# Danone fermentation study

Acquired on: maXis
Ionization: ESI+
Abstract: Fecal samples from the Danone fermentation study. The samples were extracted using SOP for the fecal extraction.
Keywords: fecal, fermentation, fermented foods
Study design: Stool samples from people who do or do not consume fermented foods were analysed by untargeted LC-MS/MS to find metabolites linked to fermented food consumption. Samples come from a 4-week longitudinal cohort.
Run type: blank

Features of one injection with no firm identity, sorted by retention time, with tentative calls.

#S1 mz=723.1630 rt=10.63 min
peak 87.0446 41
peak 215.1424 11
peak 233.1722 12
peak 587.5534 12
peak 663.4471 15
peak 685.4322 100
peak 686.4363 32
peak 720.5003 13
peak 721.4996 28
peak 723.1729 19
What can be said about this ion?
Small ions: 87.0446 C4H7O2+.

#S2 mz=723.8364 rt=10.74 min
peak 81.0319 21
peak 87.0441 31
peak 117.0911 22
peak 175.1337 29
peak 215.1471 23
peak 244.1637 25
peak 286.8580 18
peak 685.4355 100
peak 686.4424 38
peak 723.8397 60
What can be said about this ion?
Small ions: 117.0911 C6H13O2+, 87.0441 C4H7O2+.

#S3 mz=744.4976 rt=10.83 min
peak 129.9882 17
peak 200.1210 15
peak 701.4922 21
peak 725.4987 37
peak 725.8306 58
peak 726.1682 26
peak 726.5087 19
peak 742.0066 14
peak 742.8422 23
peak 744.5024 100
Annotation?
Losses from the precursor: HNCO to 701.4922.

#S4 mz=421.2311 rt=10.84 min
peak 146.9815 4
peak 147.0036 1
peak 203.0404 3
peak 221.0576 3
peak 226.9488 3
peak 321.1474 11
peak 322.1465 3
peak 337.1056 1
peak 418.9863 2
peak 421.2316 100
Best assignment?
The ion is C18H39NaO7P+.

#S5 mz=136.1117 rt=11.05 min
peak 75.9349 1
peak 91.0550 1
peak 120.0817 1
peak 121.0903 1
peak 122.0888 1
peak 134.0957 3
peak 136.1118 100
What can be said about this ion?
The ion is C9H14N+. This scan alone may not settle the call.

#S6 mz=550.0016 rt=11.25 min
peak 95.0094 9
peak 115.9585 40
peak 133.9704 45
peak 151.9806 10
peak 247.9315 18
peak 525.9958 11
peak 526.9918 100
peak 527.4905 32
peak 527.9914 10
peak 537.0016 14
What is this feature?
Reads as inorganic or metal-containing ion.

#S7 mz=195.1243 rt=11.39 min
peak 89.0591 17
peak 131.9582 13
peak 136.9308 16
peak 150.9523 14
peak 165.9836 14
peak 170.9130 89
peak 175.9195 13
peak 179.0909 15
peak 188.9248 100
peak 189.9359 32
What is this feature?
Unknown.

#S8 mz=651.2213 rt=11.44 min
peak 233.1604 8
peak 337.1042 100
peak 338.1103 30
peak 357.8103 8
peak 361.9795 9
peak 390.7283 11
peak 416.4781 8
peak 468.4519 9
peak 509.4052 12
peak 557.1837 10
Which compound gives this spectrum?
The ion is C36H36NaO10+. This scan alone may not settle the call.
Peak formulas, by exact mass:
337.1042 C18H18NaO5+

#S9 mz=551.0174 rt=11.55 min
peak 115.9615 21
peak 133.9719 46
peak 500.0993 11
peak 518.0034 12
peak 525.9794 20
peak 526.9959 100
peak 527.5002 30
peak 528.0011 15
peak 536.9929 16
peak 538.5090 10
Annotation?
Reads as inorganic or metal-containing ion.

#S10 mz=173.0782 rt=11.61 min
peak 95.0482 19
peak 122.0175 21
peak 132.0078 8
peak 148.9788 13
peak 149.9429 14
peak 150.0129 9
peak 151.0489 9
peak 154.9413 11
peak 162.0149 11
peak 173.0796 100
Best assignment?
Tentative composition C6H14NaO4+. The call may need more than this one scan.

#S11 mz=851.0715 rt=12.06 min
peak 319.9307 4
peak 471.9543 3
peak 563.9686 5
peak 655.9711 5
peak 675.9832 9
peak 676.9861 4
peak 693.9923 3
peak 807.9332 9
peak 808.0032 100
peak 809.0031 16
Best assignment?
Tentative composition C30H30Cl2N8NaO12S2+. This ion alone may not settle the call. Some main peaks are unassigned, so the spectrum may be mixed.

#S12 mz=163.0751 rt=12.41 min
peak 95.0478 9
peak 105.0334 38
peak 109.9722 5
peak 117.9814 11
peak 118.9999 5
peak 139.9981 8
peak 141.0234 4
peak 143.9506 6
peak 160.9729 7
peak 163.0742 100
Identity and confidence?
Likely formula C10H10O2 ([M+H]+, ion C10H11O2+).

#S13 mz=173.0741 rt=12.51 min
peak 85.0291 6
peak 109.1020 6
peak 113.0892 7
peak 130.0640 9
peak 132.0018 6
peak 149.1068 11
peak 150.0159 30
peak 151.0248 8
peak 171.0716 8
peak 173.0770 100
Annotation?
Not annotated.

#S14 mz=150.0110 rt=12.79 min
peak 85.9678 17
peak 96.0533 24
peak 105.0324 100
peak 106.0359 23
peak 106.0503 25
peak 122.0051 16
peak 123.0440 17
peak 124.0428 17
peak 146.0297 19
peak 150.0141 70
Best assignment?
Unknown.
